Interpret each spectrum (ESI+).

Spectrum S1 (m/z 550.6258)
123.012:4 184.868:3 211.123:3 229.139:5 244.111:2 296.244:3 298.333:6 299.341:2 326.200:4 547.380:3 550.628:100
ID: Likely inorganic or metal-containing ion. A better scan would help confirm this. Confidence 0.78. RT 419 s.

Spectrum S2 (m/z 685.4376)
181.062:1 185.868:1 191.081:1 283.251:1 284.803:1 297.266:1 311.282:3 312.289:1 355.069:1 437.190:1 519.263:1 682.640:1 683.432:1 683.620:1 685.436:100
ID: The ion is C42H63NaO4P+. This ion alone may not settle the call. RT 420 s.

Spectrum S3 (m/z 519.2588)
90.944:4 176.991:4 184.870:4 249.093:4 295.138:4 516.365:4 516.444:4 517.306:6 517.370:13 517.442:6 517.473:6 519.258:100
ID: Best ion formula, uncertain: C27H34F3N4O3+. A better scan would help confirm this. RT 459 s.

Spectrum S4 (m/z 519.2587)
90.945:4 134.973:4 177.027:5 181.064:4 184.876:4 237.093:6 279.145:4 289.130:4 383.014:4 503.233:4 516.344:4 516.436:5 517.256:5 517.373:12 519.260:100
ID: Best ion formula, uncertain: C27H34F3N4O3+. A better scan would help confirm this. RT 460 s.

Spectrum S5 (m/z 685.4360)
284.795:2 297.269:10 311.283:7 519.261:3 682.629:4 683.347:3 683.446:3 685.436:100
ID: Best ion formula, uncertain: C42H63NaO4P+. A better scan would help confirm this. RT 403 s.

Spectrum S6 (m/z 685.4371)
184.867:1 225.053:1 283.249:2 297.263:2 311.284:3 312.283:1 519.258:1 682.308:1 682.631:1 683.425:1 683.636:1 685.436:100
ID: The ion is C42H63NaO4P+. This ion alone may not settle the call. RT 417 s.

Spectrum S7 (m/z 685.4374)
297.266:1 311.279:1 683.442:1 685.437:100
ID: Best ion formula, uncertain: C37H67O7P2+. A better scan would help confirm this. RT 440 s.

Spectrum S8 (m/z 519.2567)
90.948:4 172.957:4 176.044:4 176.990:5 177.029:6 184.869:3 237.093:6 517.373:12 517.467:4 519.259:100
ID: Best ion formula, uncertain: C27H34F3N4O3+. A better scan would help confirm this. RT 463 s.

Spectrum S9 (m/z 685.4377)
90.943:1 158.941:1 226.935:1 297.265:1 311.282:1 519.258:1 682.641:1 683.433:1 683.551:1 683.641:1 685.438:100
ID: The ion is C42H63NaO4P+. This ion alone may not settle the call. RT 475 s.

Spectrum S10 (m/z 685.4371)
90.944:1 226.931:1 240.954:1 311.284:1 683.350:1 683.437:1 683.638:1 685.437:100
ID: The ion is C42H63NaO4P+. This ion alone may not settle the call. RT 474 s.

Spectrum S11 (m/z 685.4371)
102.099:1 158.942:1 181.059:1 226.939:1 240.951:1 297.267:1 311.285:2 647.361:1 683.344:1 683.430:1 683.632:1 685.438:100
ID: The ion is C42H63NaO4P+. This ion alone may not settle the call. RT 472 s.

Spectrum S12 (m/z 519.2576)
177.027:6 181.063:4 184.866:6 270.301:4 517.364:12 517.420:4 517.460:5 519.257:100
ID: Best ion formula, uncertain: C27H34F3N4O3+. A better scan would help confirm this. RT 456 s.

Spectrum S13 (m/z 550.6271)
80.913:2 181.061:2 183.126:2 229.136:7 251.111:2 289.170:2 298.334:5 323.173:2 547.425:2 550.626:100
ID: Likely inorganic or metal-containing ion. A better scan would help confirm this. Confidence 0.78. RT 424 s.

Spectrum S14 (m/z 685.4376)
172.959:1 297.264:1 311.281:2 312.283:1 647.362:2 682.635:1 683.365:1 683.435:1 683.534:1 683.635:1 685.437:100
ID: The ion is C42H63NaO4P+. This ion alone may not settle the call. RT 471 s.

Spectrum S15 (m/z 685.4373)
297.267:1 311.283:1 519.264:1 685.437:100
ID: Best ion formula, uncertain: C37H67O7P2+. A better scan would help confirm this. RT 441 s.

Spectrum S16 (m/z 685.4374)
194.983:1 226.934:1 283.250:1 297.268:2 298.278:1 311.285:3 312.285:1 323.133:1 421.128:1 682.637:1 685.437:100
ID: The ion is C42H63NaO4P+. This ion alone may not settle the call. RT 419 s.

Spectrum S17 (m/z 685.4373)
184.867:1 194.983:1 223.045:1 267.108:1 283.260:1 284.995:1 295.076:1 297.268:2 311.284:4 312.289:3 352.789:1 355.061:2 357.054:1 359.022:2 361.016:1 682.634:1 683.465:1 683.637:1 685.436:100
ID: The ion is C42H63NaO4P+. This ion alone may not settle the call. RT 415 s.

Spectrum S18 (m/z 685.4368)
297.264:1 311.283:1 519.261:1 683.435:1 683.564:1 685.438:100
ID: Best ion formula, uncertain: C37H67O7P2+. A better scan would help confirm this. RT 435 s.

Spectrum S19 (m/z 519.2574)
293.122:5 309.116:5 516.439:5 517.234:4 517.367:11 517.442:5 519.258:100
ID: Best ion formula, uncertain: C27H34F3N4O3+. A better scan would help confirm this. RT 455 s.

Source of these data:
Species named by the depositors: Skin microbe isolates
Mass spectrometer: impact HD
Extract: SPE HLB, 100% MeOH elution
Material: culture extract of skin isolate
Setting: human skin isolate
Medium: TSB
Data set: Human Skin Microbiome Isolates
MassIVE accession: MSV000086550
